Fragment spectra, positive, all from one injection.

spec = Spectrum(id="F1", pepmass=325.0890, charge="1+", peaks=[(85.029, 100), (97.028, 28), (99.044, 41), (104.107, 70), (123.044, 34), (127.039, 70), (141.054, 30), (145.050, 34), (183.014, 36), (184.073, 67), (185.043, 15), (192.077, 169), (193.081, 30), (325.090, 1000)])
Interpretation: Fragments with one fitting formula: 104.107 C5H14NO+, 85.029 C4H5O2+. Often a marker: 104.107 (choline); isomers are possible. Eluted at 0.4 min.

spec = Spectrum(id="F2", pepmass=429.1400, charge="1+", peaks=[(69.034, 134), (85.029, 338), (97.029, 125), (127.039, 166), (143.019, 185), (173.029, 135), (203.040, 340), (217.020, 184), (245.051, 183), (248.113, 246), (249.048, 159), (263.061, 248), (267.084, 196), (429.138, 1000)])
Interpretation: Fragments with one fitting formula: 85.029 C4H5O2+. Eluted at 0.3 min.

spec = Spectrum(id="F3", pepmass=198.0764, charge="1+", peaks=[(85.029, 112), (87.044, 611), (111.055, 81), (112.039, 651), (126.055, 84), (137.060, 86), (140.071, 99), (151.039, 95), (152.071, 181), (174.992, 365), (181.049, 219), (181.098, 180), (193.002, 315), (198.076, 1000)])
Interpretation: Likely calcium adduct ion: CaC3H16N3O4+. Eluted at 0.3 min.

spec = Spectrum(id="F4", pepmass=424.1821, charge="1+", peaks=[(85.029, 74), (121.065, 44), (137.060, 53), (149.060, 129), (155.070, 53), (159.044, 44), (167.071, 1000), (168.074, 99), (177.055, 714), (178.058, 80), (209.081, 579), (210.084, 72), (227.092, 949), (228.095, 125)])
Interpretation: Tentatively COc1cc(C(O)C(CO)OC2OC(CO)C(O)C(O)C2O)cc(OC)c1O or a related isomer (C17H26O11, [M+NH4]+). Eluted at 0.4 min.
Structure candidates for C17H26O11 [M+NH4]+, most likely first: COc1cc(C(O)C(O)CO)cc(OC)c1OC1OC(CO)C(O)C(O)C1O: 15%; COc1cc(C(O)C(CO)OC2OC(CO)C(O)C(O)C2O)cc(OC)c1O: 13%; COc1cc(C(OC2OC(CO)C(O)C(O)C2O)C(O)CO)cc(OC)c1O: 12%; COc1cc(C(O)C(O)COC2OC(CO)C(O)C(O)C2O)cc(OC)c1O: 3%; none of these: 57%
Peak assignments: 85.029 C4H5O2+; 121.065 C8H9O+; 137.060 C8H9O2+; 149.060 C9H9O2+; 155.070 C8H11O3+; 159.044 C10H7O2+; 167.071 C9H11O3+; 177.055 C10H9O3+; 209.081 C11H13O4+; 227.092 C11H15O5+ loss of C6H15NO6

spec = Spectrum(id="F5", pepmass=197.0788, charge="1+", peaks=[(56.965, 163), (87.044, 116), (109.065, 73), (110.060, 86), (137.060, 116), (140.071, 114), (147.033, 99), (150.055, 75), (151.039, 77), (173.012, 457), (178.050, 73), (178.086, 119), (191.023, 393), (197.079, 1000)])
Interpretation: Tentative composition C8H14NaO4+. A better scan would help confirm this. Eluted at 0.5 min.

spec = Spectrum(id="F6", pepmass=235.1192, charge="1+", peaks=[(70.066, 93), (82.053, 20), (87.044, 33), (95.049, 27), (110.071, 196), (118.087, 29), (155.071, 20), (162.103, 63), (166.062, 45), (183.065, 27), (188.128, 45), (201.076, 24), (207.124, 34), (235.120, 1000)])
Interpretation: Likely Cyclo(his-pro), O=C1C(Cc2cnc[nH]2)N=C(O)C2CCCN12 (C11H14N4O2, [M+H]+). Eluted at 0.4 min.
Structure candidates for C11H14N4O2 [M+H]+, most likely first: Cyclo(his-pro), O=C1C(Cc2cnc[nH]2)N=C(O)C2CCCN12: 77%; none of these: 23%
Peak assignments: 70.066 C4H8N+ pyrrolinium (proline/pyrrolidine immonium); 87.044 C4H7O2+ loss of C7H8N4; 95.049 C6H7O+ loss of C5H8N4O; 110.071 C5H8N3+ histidine immonium; 118.087 C5H12NO2+ loss of C6H3N3; 162.103 C9H12N3+ loss of C2H3NO2; 166.062 C7H8N3O2+ loss of C4H7N; 207.124 C10H15N4O+ loss of CO; 235.120 precursor

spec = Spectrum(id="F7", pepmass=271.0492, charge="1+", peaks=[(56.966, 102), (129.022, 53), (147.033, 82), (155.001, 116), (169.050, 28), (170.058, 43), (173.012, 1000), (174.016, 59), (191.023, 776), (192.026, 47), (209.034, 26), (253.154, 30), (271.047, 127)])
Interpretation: Likely metal adduct ion. Eluted at 0.5 min.

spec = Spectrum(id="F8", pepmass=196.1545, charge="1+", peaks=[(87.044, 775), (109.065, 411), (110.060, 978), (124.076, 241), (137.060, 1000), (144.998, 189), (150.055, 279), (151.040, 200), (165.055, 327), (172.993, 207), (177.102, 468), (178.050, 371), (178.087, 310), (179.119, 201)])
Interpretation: Composition C8H22NO4+; not identified further. A better scan would help confirm this. Some main peaks are unassigned, so the spectrum may be mixed. Eluted at 0.4 min.

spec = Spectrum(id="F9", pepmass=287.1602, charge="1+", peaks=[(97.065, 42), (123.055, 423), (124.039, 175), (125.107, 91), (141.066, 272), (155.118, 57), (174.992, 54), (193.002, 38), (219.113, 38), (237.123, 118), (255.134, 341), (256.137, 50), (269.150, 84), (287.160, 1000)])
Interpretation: Likely formula C13H22N2O5 ([M+H]+, ion C13H23N2O5+). Eluted at 0.4 min.
Peak assignments: 97.065 C6H9O+ loss of C7H14N2O4; 123.055 C6H7N2O+ loss of C7H16O4; 124.039 C6H6NO2+ loss of C7H17NO3; 141.066 C6H9N2O2+ loss of C7H14O3; 155.118 C8H15N2O+ loss of C5H8O4; 219.113 C12H15N2O2+ loss of CH8O3; 237.123 C12H17N2O3+ loss of CH6O2; 255.134 C12H19N2O4+ loss of CH4O; 269.150 C13H21N2O4+ loss of H2O; 287.160 precursor

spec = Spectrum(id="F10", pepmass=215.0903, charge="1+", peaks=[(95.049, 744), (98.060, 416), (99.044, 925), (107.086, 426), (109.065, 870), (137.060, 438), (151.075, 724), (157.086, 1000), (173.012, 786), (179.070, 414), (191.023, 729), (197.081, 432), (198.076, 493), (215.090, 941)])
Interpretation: Losses from the precursor: H2O to 197.081, 2 H2O to 179.070, CH2O2 + H2O to 151.075. Fragments with one fitting formula: 107.086 C8H11+. Eluted at 0.5 min.

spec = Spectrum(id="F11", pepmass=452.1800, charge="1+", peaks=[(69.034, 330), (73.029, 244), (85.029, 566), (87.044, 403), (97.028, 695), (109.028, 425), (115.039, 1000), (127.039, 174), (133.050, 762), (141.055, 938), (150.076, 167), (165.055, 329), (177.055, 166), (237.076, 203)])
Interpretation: Tentatively COc1cc(OC2OC(COC3OCC(O)(CO)C3O)C(O)C(O)C2O)ccc1O or a related isomer (C18H26O12, [M+NH4]+). Eluted at 0.5 min.
Structure candidates for C18H26O12 [M+NH4]+, most likely first: COc1cc(OC2OC(COC3OCC(O)(CO)C3O)C(O)C(O)C2O)ccc1O: 32%; COc1cc(OC2OC(CO)C(O)C(O)C2OC2OCC(O)(CO)C2O)ccc1O: 5%; none of these: 63%
Peak assignments: 69.034 C4H5O+; 73.029 C3H5O2+; 85.029 C4H5O2+; 87.044 C4H7O2+; 97.028 C5H5O2+; 109.028 C6H5O2+; 115.039 C5H7O3+; 127.039 C6H7O3+; 133.050 C5H9O4+; 141.055 C7H9O3+; 150.076 C5H12NO4+; 165.055 C9H9O3+; 177.055 C10H9O3+; 237.076 C12H13O5+

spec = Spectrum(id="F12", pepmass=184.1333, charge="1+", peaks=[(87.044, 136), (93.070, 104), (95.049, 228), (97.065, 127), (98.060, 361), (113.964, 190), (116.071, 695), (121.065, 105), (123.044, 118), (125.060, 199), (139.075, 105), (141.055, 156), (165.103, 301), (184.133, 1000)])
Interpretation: Likely formula C10H17NO2 ([M+H]+, ion C10H18NO2+). Eluted at 0.4 min.
Peak assignments: 87.044 C4H7O2+ loss of C6H11N; 93.070 C7H9+ loss of C3H9NO2; 95.049 C6H7O+ loss of C4H11NO; 97.065 C6H9O+ loss of C4H9NO; 98.060 C5H8NO+ loss of C5H10O; 116.071 C5H10NO2+ loss of C5H8; 121.065 C8H9O+ loss of C2H9NO; 125.060 C7H9O2+ loss of C3H9N; 139.075 C8H11O2+ loss of C2H7N; 184.133 precursor

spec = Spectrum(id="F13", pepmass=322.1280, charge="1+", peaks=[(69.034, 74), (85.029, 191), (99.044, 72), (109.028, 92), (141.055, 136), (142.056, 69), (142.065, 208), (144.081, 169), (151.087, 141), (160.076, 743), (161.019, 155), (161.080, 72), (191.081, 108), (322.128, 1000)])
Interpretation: Likely formula C16H19NO6 ([M+H]+, ion C16H20NO6+). Eluted at 0.4 min.
Peak assignments: 69.034 C4H5O+; 85.029 C4H5O2+; 99.044 C5H7O2+; 109.028 C6H5O2+; 141.055 C7H9O3+ loss of C9H11NO3; 142.065 C10H8N+ loss of C6H12O6; 144.081 C10H10N+ loss of C6H10O6; 160.076 C10H10NO+ loss of C6H10O5; 322.128 precursor

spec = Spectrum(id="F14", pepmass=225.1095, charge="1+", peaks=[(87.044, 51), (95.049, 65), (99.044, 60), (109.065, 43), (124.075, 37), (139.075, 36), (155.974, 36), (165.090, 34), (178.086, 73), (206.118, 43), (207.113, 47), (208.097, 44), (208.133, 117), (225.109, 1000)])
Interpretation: Fragments with one fitting formula: 87.044 C4H7O2+. Eluted at 0.5 min.

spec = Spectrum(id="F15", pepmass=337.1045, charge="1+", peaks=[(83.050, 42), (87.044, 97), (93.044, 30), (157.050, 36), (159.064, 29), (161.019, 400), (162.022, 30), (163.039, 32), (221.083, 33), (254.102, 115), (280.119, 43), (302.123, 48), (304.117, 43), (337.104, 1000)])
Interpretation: Tentative composition C18H18NaO5+. A better scan would help confirm this. Eluted at 0.4 min.

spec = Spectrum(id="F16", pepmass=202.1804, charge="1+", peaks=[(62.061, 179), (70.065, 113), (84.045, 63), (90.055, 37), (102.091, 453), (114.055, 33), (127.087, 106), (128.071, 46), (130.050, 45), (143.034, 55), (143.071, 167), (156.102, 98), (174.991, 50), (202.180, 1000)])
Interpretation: Likely formula C11H23NO2 ([M+H]+, ion C11H24NO2+). Eluted at 0.3 min.
Structure candidates for C11H23NO2 [M+H]+, most likely first: 4-Hydroxy-1-(2-hydroxyethyl)-2,2,6,6-tetramethylpiperidine, CC1(C)CC(O)CC(C)(C)N1CCO: 14%; none of these: 86%
Peak assignments: 62.061 C2H8NO+ loss of C9H16O; 70.065 C4H8N+ loss of C7H16O2; 84.045 C4H6NO+ loss of C7H18O; 90.055 C3H8NO2+ loss of C8H16; 102.091 C5H12NO+ loss of C6H12O; 202.180 precursor

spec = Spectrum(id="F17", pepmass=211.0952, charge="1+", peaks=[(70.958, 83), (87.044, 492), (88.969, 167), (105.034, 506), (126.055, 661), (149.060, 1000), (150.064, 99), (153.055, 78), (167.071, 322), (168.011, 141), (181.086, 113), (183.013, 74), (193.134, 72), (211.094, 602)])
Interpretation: Fragments with one fitting formula: 87.044 C4H7O2+. Eluted at 0.5 min.

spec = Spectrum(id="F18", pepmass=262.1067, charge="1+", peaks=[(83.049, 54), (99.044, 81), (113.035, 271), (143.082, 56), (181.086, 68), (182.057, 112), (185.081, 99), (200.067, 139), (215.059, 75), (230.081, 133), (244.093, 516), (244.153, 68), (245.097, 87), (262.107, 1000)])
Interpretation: Composition C14H16NO4+; not identified further. A better scan would help confirm this. Eluted at 0.5 min.

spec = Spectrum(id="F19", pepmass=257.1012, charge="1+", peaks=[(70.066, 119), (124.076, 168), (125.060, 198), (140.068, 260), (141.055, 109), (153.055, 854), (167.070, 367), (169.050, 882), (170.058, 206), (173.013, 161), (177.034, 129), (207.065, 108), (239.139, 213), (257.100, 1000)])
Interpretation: Losses from the precursor: C5H8O4 to 125.060. Fragments with one fitting formula: 70.066 C4H8N+. Eluted at 0.5 min.

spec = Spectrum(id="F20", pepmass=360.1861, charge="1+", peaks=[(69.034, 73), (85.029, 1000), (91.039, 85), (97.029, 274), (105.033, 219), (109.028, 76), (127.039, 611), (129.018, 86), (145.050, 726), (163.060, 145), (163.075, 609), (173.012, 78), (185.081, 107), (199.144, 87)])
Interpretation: Likely formula C13H26O10 ([M+NH4]+, ion C13H30NO10+). A better scan would help confirm this. Eluted at 0.4 min.
Peak assignments: 69.034 C4H5O+; 85.029 C4H5O2+; 91.039 C3H7O3+; 97.029 C5H5O2+; 105.033 C7H5O+; 109.028 C6H5O2+; 127.039 C6H7O3+; 129.018 C5H5O4+; 145.050 C6H9O4+; 163.060 C6H11O5+ loss of C7H19NO5; 163.075 C10H11O2+ loss of C3H19NO8; 185.081 C9H13O4+ loss of C4H17NO6

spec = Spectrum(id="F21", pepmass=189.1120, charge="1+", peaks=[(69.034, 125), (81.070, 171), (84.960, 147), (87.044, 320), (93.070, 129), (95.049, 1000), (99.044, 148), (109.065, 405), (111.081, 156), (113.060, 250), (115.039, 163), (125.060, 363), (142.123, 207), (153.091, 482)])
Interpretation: Likely formula C9H16O4 ([M+H]+, ion C9H17O4+). Eluted at 0.4 min.
Peak assignments: 69.034 C4H5O+ loss of C5H12O3; 81.070 C6H9+ loss of C3H8O4; 87.044 C4H7O2+ loss of C5H10O2; 93.070 C7H9+ loss of C2H8O4; 95.049 C6H7O+ loss of C3H10O3; 99.044 C5H7O2+ loss of C4H10O2; 109.065 C7H9O+ loss of C2H8O3; 111.081 C7H11O+ loss of C2H6O3; 113.060 C6H9O2+ loss of C3H8O2; 115.039 C5H7O3+ loss of C4H10O; 125.060 C7H9O2+ loss of C2H8O2; 153.091 C9H13O2+ loss of 2 H2O

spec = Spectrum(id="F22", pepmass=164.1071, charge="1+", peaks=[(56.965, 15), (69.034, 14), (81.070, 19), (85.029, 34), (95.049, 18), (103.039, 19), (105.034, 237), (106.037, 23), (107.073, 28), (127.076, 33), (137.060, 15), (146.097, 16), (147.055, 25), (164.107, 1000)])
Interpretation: Likely formula C10H13NO ([M+H]+, ion C10H14NO+). Eluted at 0.4 min.
Peak assignments: 69.034 C4H5O+ loss of C6H9N; 81.070 C6H9+ loss of C4H5NO; 95.049 C6H7O+ loss of C4H7N; 105.034 C7H5O+ loss of C3H9N; 107.073 C7H9N+•; 146.097 C10H12N+ loss of H2O; 164.107 precursor

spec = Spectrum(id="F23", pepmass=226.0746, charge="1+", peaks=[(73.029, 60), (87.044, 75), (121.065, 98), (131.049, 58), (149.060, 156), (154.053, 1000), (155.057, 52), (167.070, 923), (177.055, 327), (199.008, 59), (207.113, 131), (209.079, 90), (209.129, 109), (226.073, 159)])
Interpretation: Tentative composition C7H16NO5S+. Another ion of the same compound would help confirm this. Some main peaks are unassigned, so the spectrum may be mixed. Eluted at 0.4 min.

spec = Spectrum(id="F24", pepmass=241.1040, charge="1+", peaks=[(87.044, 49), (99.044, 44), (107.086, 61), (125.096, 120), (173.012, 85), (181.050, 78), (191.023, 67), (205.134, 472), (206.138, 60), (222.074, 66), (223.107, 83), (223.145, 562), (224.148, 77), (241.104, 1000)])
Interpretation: Tentative composition C10H18NaO5+. Another ion of the same compound would help confirm this. Eluted at 0.5 min.

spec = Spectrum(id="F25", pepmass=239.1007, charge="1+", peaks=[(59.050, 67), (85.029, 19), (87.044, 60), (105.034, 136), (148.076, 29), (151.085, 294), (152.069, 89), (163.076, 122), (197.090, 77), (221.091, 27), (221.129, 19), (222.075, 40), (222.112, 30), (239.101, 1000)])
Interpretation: Tentatively 2,5-Bis(acetylamino)pentanoic acid, CC(=O)NCCCC(NC(C)=O)C(=O)O or a related isomer (C9H16N2O4, [M+Na]+). Class: Carboxylic acids and derivatives. Eluted at 0.4 min.
Structure candidates for C9H16N2O4 [M+Na]+, most likely first: 2,5-Bis(acetylamino)pentanoic acid, CC(=O)NCCCC(NC(C)=O)C(=O)O: 33%; none of these: 67%
Peak assignments: 59.050 C3H7O+ loss of C6H9N2NaO3; 85.029 C4H5O2+ loss of C5H11N2NaO2; 87.044 C4H7O2+ loss of C5H9N2NaO2; 105.034 C7H5O+ loss of C2H11N2NaO3; 148.076 C9H10NO+ loss of H6NNaO3; 151.085 C6H12N2NaO+ loss of C3H4O3; 152.069 C6H11NNaO2+ loss of C3H5NO2; 197.090 C7H14N2NaO3+ loss of C2H2O; 221.091 C9H14N2NaO3+ loss of H2O; 222.075 C9H13NNaO4+ loss of NH3; 239.101 precursor

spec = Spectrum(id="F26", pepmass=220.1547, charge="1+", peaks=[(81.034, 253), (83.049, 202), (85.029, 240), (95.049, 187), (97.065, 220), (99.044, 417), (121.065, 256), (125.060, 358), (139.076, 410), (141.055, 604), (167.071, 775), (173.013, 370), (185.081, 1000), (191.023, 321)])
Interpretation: Tentative composition C10H22NO4+. A better scan would help confirm this. Eluted at 0.4 min.
Peak assignments: 81.034 C5H5O+ loss of C5H17NO3; 83.049 C5H7O+ loss of C5H15NO3; 85.029 C4H5O2+ loss of C6H17NO2; 95.049 C6H7O+ loss of C4H15NO3; 97.065 C6H9O+ loss of C4H13NO3; 99.044 C5H7O2+ loss of C5H15NO2; 121.065 C8H9O+ loss of C2H13NO3; 125.060 C7H9O2+ loss of C3H13NO2; 139.076 C8H11O2+ loss of C2H11NO2

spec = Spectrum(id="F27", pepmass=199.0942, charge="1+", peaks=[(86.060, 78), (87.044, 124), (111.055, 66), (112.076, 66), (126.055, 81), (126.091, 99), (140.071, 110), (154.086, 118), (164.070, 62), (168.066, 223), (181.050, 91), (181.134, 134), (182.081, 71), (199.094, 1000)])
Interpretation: Fragments with one fitting formula: 87.044 C4H7O2+. Eluted at 0.4 min.

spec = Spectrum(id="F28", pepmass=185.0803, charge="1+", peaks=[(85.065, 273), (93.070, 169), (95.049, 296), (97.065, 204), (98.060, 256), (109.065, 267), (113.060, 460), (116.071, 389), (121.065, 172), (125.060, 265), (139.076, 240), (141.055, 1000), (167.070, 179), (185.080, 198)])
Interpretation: Likely formula C9H12O4 ([M+H]+, ion C9H13O4+). Eluted at 0.5 min.
Peak assignments: 85.065 C5H9O+ loss of C4H4O3; 93.070 C7H9+ loss of C2H4O4; 95.049 C6H7O+ loss of C3H6O3; 97.065 C6H9O+ loss of C3H4O3; 109.065 C7H9O+ loss of C2H4O3; 113.060 C6H9O2+ loss of C3H4O2; 121.065 C8H9O+ loss of CH2O2 + H2O; 125.060 C7H9O2+ loss of C2H4O2; 139.076 C8H11O2+ loss of CH2O2; 141.055 C7H9O3+ loss of C2H4O; 167.070 C9H11O3+ loss of H2O; 185.080 precursor

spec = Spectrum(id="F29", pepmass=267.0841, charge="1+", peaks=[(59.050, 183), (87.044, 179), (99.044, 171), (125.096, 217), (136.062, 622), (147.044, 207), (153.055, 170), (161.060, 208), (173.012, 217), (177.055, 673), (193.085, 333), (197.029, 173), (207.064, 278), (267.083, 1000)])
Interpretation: Tentative composition C11H16NaO6+. A better scan would help confirm this. Eluted at 0.4 min.
Peak assignments: 59.050 C3H7O+; 87.044 C4H7O2+ loss of C7H9NaO4; 99.044 C5H7O2+ loss of C6H9NaO4; 147.044 C9H7O2+ loss of C2H9NaO4; 153.055 C8H9O3+ loss of C3H7NaO3; 161.060 C10H9O2+ loss of CH7NaO4; 177.055 C10H9O3+ loss of CH7NaO3; 207.064 C9H12NaO4+ loss of C2H4O2; 267.083 precursor

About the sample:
Sample origin: Homo sapiens
MS platform: Q Exactive
Study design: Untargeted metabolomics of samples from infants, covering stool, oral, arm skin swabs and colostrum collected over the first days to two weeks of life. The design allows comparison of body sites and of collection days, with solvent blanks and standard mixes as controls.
Sample: method: C18 reverse phase, positive ESI, Q Exactive; extract: ethanol-water (9:1); time: day 8; material: arm skin swab
Keywords: SEED, untargeted metabolomics, fecal
Repository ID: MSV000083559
